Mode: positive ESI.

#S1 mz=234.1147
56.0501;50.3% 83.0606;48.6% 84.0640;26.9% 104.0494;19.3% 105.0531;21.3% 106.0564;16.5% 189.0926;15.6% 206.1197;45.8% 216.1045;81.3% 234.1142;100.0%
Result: Composition C12H14N3O2+; not identified further. What was isolated is the M+2 isotope of that ion. Elutes at 105 s.

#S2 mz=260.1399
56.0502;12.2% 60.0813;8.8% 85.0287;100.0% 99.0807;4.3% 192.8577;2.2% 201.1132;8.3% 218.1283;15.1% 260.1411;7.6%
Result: Ion C14H18N3O2+, likely [M+H]+ of C14H17N3O2; structure open. A better scan would help confirm this. Estimated probability 0.70. Elutes at 117 s.
Ranked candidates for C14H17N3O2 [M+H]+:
Cc1c(N(C)CC=O)c(=O)n(-c2ccccc2)n1C (in silico) 13%
something else 87%
Assigned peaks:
56.0502 C3H6N+
60.0813 C3H10N+
85.0287 C4H5O2+ loss of C10H13N3
99.0807 C6H11O+ loss of C8H7N3O
260.1411 C14H18N3O2+ precursor

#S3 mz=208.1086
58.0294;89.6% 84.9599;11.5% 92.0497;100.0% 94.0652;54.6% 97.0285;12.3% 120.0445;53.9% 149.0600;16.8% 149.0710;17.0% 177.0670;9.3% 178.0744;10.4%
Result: Ion C10H14N3O2+, likely [M+H]+ of C10H13N3O2; structure open. Estimated probability 0.84. Elutes at 119 s.
Ranked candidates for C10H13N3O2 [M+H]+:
CNC(=O)C(=O)N(NC)c1ccccc1 (in silico) 12%
1-(methylamino)-3-(2-oxoethyl)-1-phenylurea, CNN(C(=O)NCC=O)c1ccccc1 3%
CNN(C(=O)N(C)C=O)c1ccccc1 (in silico) 3%
something else 82%
Assigned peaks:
58.0294 C2H4NO+ loss of C8H10N2O
92.0497 C6H6N+ loss of C4H8N2O2
94.0652 C6H8N+ loss of C4H6N2O2
97.0285 C5H5O2+ loss of C5H9N3
120.0445 C7H6NO+ loss of C3H8N2O
149.0600 C9H9O2+ loss of CH5N3
149.0710 C8H9N2O+ loss of C2H5NO
177.0670 C9H9N2O2+ loss of CH5N
178.0744 C9H10N2O2+•

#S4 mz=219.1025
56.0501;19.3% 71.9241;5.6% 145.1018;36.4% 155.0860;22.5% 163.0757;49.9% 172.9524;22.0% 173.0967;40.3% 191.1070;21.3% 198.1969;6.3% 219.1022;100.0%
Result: Composition C13H15O3+; not identified further. Estimated probability 1.00. Elutes at 127 s.
Ranked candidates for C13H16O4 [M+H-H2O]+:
Ibuprofen carboxy acid, CC(Cc1ccc(C(C)C(=O)O)cc1)C(=O)O 30%
something else 70%
Assigned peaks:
145.1018 C11H13+ loss of C2H2O3
155.0860 C12H11+ loss of CH2O2 + H2O
163.0757 C10H11O2+ loss of C3H4O
173.0967 C12H13O+ loss of CH2O2
191.1070 C12H15O2+ loss of CO
219.1022 C13H15O3+ precursor

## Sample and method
Species: Homo sapiens
MS platform: Q Exactive
Preparation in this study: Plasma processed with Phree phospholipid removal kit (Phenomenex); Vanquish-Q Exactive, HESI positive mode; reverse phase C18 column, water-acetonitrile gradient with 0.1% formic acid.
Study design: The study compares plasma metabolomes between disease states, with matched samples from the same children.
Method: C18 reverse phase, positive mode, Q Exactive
Material: blood plasma
Clinical group: Kawasaki disease, acute illness
Extract: methanol-water 4:1
Study: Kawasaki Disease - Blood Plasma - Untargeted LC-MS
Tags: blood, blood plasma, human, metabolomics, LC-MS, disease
